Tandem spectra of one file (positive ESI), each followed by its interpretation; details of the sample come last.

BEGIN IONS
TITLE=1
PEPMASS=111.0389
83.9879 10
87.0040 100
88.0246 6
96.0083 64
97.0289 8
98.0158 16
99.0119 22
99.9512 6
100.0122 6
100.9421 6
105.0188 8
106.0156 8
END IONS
Not annotated. Eluted at 6.2 min.

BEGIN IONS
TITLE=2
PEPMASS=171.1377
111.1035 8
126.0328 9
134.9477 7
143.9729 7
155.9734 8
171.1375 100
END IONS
Ion C10H19O2+, likely [M+H]+ of C10H18O2; structure open. Eluted at 7.3 min.

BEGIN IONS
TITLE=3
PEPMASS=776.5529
81.0318 4
83.0850 7 C6H11+
115.0580 5
124.9995 6 C2H6O4P+
129.0673 5
184.0725 100 C5H15NO4P+
185.0790 4
198.1242 4 C7H21NO3P+
275.9674 4
359.2785 4
385.2714 20
386.2831 5 C28H36N+
390.3061 6
392.2914 10 C20H43NO4P+
549.4729 4
591.5499 4 C42H71O+
635.5419 11 C39H74NO3P+•
636.5360 5 C42H70NO3+
694.0080 7
773.3019 4
773.5836 4
774.5582 6
END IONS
Tentative composition C45H79NO7P+. Class: Glycerophospholipids. A better scan would help confirm this. (p = 0.88). Eluted at 7.7 min.

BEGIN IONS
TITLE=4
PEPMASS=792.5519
124.9979 3
135.1179 3
184.0729 100 C5H15NO4P+
185.0768 12
186.0800 6
187.0814 4
341.2936 3
352.2842 3
603.5335 13 C39H71O4+
604.5316 5
605.5518 53
606.5560 27
607.5595 10
651.5315 10
652.5343 5
653.5435 5
788.6066 12
789.5435 4
789.6215 14
789.6764 3
790.5510 10
792.5531 12
END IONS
Ion formula C45H79NO8P+; adduct and structure open. Class: Glycerophospholipids. A better scan would help confirm this. (p = 0.90). Eluted at 8.5 min.

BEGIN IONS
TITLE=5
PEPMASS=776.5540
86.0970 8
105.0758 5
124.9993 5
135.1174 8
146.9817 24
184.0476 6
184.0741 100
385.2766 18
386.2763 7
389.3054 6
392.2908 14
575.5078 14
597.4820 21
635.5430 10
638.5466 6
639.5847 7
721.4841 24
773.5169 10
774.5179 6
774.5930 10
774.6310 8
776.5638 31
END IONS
Tentative composition C45H79NO7P+. A better scan would help confirm this. Eluted at 8.6 min.

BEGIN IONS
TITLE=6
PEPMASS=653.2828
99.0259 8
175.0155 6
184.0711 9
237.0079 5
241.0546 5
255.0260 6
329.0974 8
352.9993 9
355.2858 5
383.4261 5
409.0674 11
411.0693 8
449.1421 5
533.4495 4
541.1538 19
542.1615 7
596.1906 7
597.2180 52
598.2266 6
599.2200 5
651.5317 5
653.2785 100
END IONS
Mass differences fit C4H8 to 597.2180. Eluted at 9.0 min.

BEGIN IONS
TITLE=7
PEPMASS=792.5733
135.1196 3
184.0725 100 C5H15NO4P+
185.0743 7
247.2382 2
265.2515 2
267.2666 2
341.3047 3
352.2791 2
603.5319 6 C39H71O4+
604.5365 4
605.5503 50 C39H73O4+
606.5554 23
607.5547 6
651.5387 7
652.5456 3
653.5607 3
654.5518 3
655.5822 3
788.6123 13
789.6155 12
790.5674 13
END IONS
Tentative composition C42H83NO10P+. This spectrum alone may not be enough to confirm it. (p = 0.57). Eluted at 9.2 min.

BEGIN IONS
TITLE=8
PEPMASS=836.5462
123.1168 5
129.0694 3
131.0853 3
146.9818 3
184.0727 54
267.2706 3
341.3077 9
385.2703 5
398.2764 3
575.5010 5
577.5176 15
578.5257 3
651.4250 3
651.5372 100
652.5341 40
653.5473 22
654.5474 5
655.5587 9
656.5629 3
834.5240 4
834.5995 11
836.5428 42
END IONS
Ion formula C46H79NO10P+; adduct and structure open. Eluted at 9.7 min.

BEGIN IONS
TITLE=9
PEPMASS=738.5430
124.9976 3
139.1114 2
163.1178 2
184.0726 100 C5H15NO4P+
185.0736 9
219.2106 2
299.2354 2
311.2542 3
363.2858 3
551.5169 2
552.5236 3
576.4915 2
597.4850 21
598.4912 8
603.5337 5 C39H71O4+
734.5582 4
735.4124 3
735.4954 6
735.5742 11
736.5023 3
736.5724 5
738.5458 91 C42H77NO7P+ (precursor)
END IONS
Ion C42H77NO7P+, likely [M+H]+ of C42H76NO7P; structure open. Class: Glycerophospholipids. A better scan would help confirm this. (p = 0.70). Eluted at 10.5 min.

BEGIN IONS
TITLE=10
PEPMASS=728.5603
86.0969 4
121.1007 5 C9H13+
124.9985 3
146.9786 3
184.0731 100 C5H15NO4P+
185.0760 5
294.3140 4
307.3014 6
337.2744 15 C21H37O3+
338.2785 5
339.2884 31 C21H39O3+
340.2904 7
392.2907 5 C20H43NO4P+
393.3000 3
462.2939 4
542.4875 9
587.5428 10
666.4828 12 C38H69NO6P+ loss of C3H10O
667.4783 4
725.5616 17
726.5565 8
728.5602 21
END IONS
Tentative composition C41H79NO7P+. Class: Glycerophospholipids. (p = 0.61). Eluted at 11.2 min.

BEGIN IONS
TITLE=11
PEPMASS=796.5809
117.0720 5
123.1176 6
125.0008 6
146.9810 5
184.0729 100 C5H15NO4P+
185.0766 19
606.5610 5 C42H72NO+
607.5616 6 C39H75O4+
652.5286 9
655.5646 48 C43H75O4+
656.5696 18
657.5846 7
725.5559 8
792.4768 10
792.5443 9
793.4807 7
793.5175 7
793.5906 13
794.4782 6
794.5778 16
794.6130 13
796.5829 33 C45H83NO8P+ (precursor)
END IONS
Tentative composition C45H83NO8P+. Class: Glycerophospholipids. (p = 0.75). Eluted at 11.5 min.

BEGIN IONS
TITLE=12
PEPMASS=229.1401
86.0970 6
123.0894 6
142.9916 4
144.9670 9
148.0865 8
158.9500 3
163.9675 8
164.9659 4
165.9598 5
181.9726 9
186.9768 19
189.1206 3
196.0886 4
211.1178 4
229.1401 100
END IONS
Small ions: 148.0865 C8H10N3+. Eluted at 11.9 min.

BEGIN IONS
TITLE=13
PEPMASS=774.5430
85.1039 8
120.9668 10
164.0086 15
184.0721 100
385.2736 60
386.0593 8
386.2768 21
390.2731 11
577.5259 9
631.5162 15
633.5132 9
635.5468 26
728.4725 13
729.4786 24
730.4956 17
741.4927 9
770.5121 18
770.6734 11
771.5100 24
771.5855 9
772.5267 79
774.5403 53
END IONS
Tentative composition C45H77NO7P+. Eluted at 12.1 min.

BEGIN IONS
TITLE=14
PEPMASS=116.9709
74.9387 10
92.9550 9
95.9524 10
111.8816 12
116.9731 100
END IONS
Likely inorganic or metal-containing ion. (p = 0.65). Eluted at 13.4 min.

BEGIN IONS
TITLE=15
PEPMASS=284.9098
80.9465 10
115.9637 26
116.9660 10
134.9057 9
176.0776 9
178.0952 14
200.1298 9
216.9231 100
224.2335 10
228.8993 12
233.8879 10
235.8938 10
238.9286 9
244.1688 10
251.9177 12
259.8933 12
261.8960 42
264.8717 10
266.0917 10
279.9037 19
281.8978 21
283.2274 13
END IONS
Likely inorganic or metal-containing ion. (p = 0.65). Eluted at 13.6 min.

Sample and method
Organism or sample type: Mus musculus
MS platform: maXis
Sample metadata: health: autism spectrum disorder model
Data set: CalTech murine model autism study 1st set
